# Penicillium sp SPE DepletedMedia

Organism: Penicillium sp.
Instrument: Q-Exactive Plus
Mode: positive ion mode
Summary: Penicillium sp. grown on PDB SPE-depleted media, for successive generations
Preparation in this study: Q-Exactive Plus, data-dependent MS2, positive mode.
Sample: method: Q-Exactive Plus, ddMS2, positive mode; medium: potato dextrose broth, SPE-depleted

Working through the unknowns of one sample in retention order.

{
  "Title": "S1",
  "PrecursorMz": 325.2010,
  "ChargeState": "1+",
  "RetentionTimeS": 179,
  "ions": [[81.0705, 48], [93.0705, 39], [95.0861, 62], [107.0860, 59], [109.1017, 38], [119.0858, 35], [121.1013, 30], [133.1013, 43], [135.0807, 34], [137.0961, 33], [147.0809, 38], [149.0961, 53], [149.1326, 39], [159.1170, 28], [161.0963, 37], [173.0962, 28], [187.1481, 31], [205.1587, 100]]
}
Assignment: By mass alone: 161.0963 C11H13O+, 159.1170 C12H15+, 149.1326 C11H17+, 137.0961 C9H13O+, 135.0807 C9H11O+, 133.1013 C10H13+, 121.1013 C9H13+, 119.0858 C9H11+, 109.1017 C8H13+, 107.0860 C8H11+, 95.0861 C7H11+, 93.0705 C7H9+, 81.0705 C6H9+. No confident formula. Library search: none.

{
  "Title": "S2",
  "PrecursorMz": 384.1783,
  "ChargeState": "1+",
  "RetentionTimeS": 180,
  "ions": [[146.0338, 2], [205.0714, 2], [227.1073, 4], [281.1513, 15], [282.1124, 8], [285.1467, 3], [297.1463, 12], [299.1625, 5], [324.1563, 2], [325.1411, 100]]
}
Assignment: No confident formula. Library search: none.

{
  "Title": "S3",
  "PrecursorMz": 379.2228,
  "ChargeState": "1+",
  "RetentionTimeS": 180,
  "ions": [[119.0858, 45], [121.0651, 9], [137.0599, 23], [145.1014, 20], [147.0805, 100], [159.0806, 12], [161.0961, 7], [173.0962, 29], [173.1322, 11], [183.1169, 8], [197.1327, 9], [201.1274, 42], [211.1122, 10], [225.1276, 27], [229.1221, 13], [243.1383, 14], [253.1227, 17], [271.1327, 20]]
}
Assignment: By mass alone: 159.0806 C11H11O+, 147.0805 C10H11O+, 145.1014 C11H13+, 121.0651 C8H9O+, 119.0858 C9H11+. No confident formula. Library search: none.
